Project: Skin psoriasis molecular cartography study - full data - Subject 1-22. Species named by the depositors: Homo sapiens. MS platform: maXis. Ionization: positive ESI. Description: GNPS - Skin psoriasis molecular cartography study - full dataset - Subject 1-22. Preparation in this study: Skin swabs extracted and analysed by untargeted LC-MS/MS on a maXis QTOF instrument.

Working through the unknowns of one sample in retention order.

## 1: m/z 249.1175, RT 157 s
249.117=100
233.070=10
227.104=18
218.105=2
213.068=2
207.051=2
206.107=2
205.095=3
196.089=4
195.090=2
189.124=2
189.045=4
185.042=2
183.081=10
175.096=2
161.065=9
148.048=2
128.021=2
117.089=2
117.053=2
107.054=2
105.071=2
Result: Small ions: 105.071 C8H9+. Formula: undetermined. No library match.

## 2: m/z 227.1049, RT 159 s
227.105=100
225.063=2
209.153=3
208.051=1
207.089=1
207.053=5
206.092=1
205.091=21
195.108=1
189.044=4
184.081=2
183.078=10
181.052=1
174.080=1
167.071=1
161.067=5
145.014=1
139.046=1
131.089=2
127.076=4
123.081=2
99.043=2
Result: Small ions: 127.076 C7H11O2+. Formula: undetermined. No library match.

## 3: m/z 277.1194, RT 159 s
277.120=100 (C14H17N2O4+ (precursor))
275.253=6
257.132=5
249.130=4
232.110=4
231.115=36
217.143=4
215.077=4
211.111=4
200.013=5
195.140=4
186.090=18 (C12H12NO+ (loss of C2H5NO3))
177.126=5 (C12H17O+ (loss of C2N2O3))
167.090=7
166.086=56 (C9H12NO2+)
136.061=4 (C4H10NO4+)
125.058=4
121.083=8
120.081=62 (C8H10N+)
115.037=4
111.082=4
97.025=4
Result: Best ion formula, uncertain: C14H17N2O4+. Class: Carboxylic acids and derivatives. Estimated probability 0.59.

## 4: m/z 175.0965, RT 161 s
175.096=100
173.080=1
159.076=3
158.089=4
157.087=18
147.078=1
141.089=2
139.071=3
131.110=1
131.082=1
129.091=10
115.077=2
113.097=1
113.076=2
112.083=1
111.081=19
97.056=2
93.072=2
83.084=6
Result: The ion is C8H15O4+. A better scan would help confirm this.

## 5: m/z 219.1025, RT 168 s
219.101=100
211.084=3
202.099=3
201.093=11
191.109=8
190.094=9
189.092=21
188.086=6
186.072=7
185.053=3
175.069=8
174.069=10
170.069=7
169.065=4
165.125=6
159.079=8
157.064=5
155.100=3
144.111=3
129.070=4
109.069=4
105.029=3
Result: Best ion formula, uncertain: C13H15O3+.

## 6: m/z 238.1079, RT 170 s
238.109=41 (C12H16NO4+ (precursor))
221.154=2
221.116=4
220.101=13
219.137=2
219.101=45
207.108=2
203.108=2
201.093=2
193.104=16
192.102=100 (C11H14NO2+ (loss of CH2O2))
191.110=2
190.094=2
189.091=18
174.066=3
166.087=20 (C9H12NO2+ (loss of C3H4O2))
159.077=4
139.074=2
129.072=4
121.082=12
120.081=89 (C8H10N+)
103.053=2
Result: [M+H]+ of C12H15NO4; best candidate, uncertain: N-lactoyl-phenylalanine, CC(O)C(=O)NC(Cc1ccccc1)C(=O)O. Class: Carboxylic acids and derivatives. Estimated probability 0.62.
Ranked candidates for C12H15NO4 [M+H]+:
N-lactoyl-phenylalanine, CC(O)C(=O)NC(Cc1ccccc1)C(=O)O 62%
none of these 38%

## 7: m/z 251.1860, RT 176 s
251.186=100 (C12H27O5+ (precursor))
234.176=4
233.986=3
201.089=3
193.140=3
190.127=3
176.142=3
175.133=24 (C9H19O3+ (loss of C3H8O2))
172.065=3
171.076=3
169.119=5
163.108=3
161.093=2
158.079=3
151.110=2
135.103=12 (C6H15O3+)
118.097=7
117.091=74 (C6H13O2+)
115.039=3
111.079=3
99.083=6
99.045=2
Result: Best ion formula, uncertain: C12H27O5+. Estimated probability 0.57.
Ranked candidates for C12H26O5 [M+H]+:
Tetrapropylene glycol, CC(O)COC(C)COC(C)COC(C)CO 15%
none of these 85%

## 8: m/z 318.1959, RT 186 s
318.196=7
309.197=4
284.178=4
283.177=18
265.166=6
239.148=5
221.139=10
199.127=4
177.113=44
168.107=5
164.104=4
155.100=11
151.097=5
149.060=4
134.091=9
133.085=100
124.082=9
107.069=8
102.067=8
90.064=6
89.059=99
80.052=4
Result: Small ions: 107.069 C4H11O3+, 89.059 C4H9O2+. Often a marker: 89.059 (polyethylene glycol unit); isomers are possible. Formula: undetermined. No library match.

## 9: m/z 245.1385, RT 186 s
245.139=100 (C12H21O5+ (precursor))
228.129=2
227.274=1
227.161=1
227.128=24 (C12H19O4+ (loss of H2O))
226.092=1
209.118=1
198.186=3
191.113=1
190.116=1
189.112=21 (C9H17O4+ (loss of C3H4O))
183.111=1
171.100=7
141.088=1
135.077=1
126.100=2
125.096=8 (C8H13O+)
109.102=2 (C8H13+)
107.085=2 (C8H11+)
98.101=1
97.101=8 (C7H13+)
93.068=1
Result: The ion is C12H21O5+. Estimated probability 0.96.

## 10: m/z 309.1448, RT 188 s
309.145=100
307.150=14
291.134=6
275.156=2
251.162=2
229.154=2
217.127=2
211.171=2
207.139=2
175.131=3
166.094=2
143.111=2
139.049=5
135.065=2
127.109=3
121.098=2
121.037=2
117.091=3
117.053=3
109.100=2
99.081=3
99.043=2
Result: Best ion formula, uncertain: C15H21N2O5+. A better scan would help confirm this.

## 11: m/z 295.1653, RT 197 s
295.165=100 (C15H23N2O4+ (precursor))
293.098=1
279.158=1
278.157=8
277.155=45 (C15H21N2O3+ (loss of H2O))
201.130=1
199.159=1
159.115=1
157.122=2 (C9H17O2+)
139.112=2 (C9H15O+)
139.052=2
133.063=1
122.042=3
121.100=1
121.040=20 (C6H5N2O+)
109.066=1
97.101=1
97.066=1
93.068=1
Result: Likely formula C15H22N2O4 ([M+H]+, ion C15H23N2O4+). A better scan would help confirm this. Estimated probability 0.74.

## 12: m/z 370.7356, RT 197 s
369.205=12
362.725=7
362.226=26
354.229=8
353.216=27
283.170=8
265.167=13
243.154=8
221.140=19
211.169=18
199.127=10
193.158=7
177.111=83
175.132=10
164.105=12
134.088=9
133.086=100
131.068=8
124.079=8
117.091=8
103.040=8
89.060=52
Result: Small ions: 103.040 C4H7O3+, 89.060 C4H9O2+. Often a marker: 89.060 (polyethylene glycol unit); isomers are possible. Formula: undetermined. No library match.

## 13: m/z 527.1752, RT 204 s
525.287=1
344.104=3
343.103=14 (C15H19O9+)
326.100=1
325.092=7 (C15H17O8+)
199.060=9 (C9H11O5+)
186.084=3
185.080=22 (C9H13O4+)
182.054=8
181.050=100 (C9H9O4+)
155.072=2
154.062=2
153.055=2
140.048=1
Result: [M+H]+ of C24H30O13; a weak lead is COc1cc(C(=O)OCC2OC(Oc3cc(OC)c(OC)c(OC)c3)C(O)C(O)C2O)cc(OC)c1O or something close to it. Class: Tannins. Estimated probability 0.53.
Ranked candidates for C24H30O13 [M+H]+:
COc1cc(C(=O)OCC2OC(Oc3cc(OC)c(OC)c(OC)c3)C(O)C(O)C2O)cc(OC)c1O 12%
COc1cc(OC)c(OC2OC(COC(=O)c3cc(OC)c(O)c(OC)c3)C(O)C(O)C2O)c(OC)c1 (in silico) 4%
none of these 84%

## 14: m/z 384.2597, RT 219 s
382.265=9
382.230=20
382.187=7
368.239=25
367.275=22
367.233=100 (C17H35O8+ (loss of NH3))
365.193=10
351.212=21
349.232=11
347.174=9
325.161=11
310.167=7
305.160=8
267.158=8 (C15H23O4+)
233.138=7
177.111=13 (C8H17O4+)
175.130=18
175.097=16 (C8H15O4+)
123.043=11 (C7H7O2+)
118.096=7
117.092=52 (C6H13O2+)
117.055=48 (C5H9O3+)
Result: Likely formula C17H34O8 ([M+NH4]+, ion C17H38NO8+). A better scan would help confirm this. Estimated probability 0.92.
Ranked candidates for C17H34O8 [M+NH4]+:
CC(CO)OCC(C)OCC(C)OCC(C)OCC(C)OCC(=O)O (in silico) 8%
CC(O)COC(C)COC(C)COC(C)COC(C)COCC(=O)O (in silico) 3%
none of these 89%

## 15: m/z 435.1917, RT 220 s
435.191=100 (C25H27N2O5+ (precursor))
433.236=10
419.271=2
419.188=3
418.184=8
417.179=25 (C25H25N2O4+ (loss of H2O))
401.219=2
399.207=2
362.230=2
267.166=2
249.150=4 (C15H21O3+)
245.141=2
235.169=2
231.126=2
209.113=2 (C7H17N2O5+)
195.061=2
139.047=4
133.064=4 (C9H9O+)
121.039=17 (C6H5N2O+)
107.049=20 (C7H7O+)
99.043=2 (C5H7O2+)
95.050=2
Result: Best ion formula, uncertain: C25H27N2O5+. Estimated probability 0.59.
